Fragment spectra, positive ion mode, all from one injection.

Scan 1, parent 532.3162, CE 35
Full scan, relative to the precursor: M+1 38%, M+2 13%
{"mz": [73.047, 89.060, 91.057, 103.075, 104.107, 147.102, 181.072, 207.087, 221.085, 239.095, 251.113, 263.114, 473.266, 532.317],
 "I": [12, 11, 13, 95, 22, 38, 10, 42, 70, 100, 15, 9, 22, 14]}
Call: Small ions: 147.102 C7H15O3+, 104.107 C5H14NO+, 103.075 C5H11O2+, 89.060 C4H9O2+. Commonly read as 104.107 (choline), though other structures fit. Formula: undetermined. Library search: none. RT 2.6 min.

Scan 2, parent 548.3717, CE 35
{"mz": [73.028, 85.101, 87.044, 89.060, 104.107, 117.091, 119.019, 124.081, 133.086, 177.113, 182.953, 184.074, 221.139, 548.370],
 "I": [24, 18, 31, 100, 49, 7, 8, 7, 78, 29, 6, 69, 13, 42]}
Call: Fragments: 184.074 C5H15NO4P+, 117.091 C6H13O2+, 104.107 C5H14NO+, 87.044 C4H7O2+, 85.101 C6H13+, 73.028 C3H5O2+. C28H55NO7P+; most likely C28H54NO7P as [M+H]+. No structure assigned. Likely class: Glycerophospholipids. The spectrum may be mixed. RT 2.6 min.

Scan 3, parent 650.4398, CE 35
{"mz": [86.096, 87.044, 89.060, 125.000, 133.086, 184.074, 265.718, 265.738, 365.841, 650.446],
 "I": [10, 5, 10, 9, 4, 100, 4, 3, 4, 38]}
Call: A weak lead: PC 25:1;O, C33H64NO9P, [M+H]+. RT 2.6 min.

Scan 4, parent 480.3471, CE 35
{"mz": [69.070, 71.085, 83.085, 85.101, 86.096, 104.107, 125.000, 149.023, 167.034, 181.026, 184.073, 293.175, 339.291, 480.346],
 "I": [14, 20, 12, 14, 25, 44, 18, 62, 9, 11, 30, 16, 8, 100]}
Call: Tentative composition C24H51NO6P+. A better scan would help confirm this. The spectrum may be mixed. RT 2.6 min.

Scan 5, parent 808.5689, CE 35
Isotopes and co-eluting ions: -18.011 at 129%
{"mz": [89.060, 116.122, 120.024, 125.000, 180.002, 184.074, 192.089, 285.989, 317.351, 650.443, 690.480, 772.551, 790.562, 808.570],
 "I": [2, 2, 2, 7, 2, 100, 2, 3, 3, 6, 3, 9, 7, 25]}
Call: C42H83NO11P+; most likely C42H82NO11P as [M+H]+. No structure assigned. RT 2.6 min.
Chance of each structure for C42H82NO11P [M+H]+: 44% CCCCCCCCCCCCCCCC(=O)OCC(COP(=O)([O-])OCC[N+](C)(C)C)OC(=O)CCCCCCCC1OOC(CCCCCCCC)O1; 56% other

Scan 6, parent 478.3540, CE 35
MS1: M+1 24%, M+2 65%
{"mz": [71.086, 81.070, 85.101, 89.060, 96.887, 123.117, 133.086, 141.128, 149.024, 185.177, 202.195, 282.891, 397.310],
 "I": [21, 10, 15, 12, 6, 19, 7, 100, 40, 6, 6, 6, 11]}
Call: Tentative composition C28H48NO5+. A better scan would help confirm this. RT 2.6 min.

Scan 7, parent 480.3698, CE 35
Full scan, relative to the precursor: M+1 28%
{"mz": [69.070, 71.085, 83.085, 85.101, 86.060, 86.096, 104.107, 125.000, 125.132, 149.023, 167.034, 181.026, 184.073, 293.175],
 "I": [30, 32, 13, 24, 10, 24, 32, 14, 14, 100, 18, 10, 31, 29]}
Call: Small ions: 104.107 C5H14NO+, 86.096 C5H12N+, 85.101 C6H13+, 71.085 C5H11+, 69.070 C5H9+. Commonly read as 104.107 (choline), though other structures fit. Formula: undetermined. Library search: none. RT 2.6 min.

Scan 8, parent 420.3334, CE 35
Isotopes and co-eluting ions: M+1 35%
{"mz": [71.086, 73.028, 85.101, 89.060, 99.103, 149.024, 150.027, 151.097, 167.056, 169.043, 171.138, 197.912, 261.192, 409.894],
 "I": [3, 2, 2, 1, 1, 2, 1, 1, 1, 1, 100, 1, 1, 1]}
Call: [M+NH4]+ of C22H42O6; best candidate, uncertain: Triethylene glycol bis(2-ethylhexanoate), CCCCC(CC)C(=O)OCCOCCOCCOC(=O)C(CC)CCCC. RT 2.6 min.
Chance of each structure for C22H42O6 [M+NH4]+: 60% Triethylene glycol bis(2-ethylhexanoate), CCCCC(CC)C(=O)OCCOCCOCCOC(=O)C(CC)CCCC; 40% other

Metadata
Organism: Homo sapiens
Mass spectrometer: Obitrap ID-X Tribrid
Material: tibial bone
Method: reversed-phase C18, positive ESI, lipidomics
Time: 2-10 days (fresh, pre-placement)
Clinical group: deceased body donor
Decomposition stage: Fresh
Dataset: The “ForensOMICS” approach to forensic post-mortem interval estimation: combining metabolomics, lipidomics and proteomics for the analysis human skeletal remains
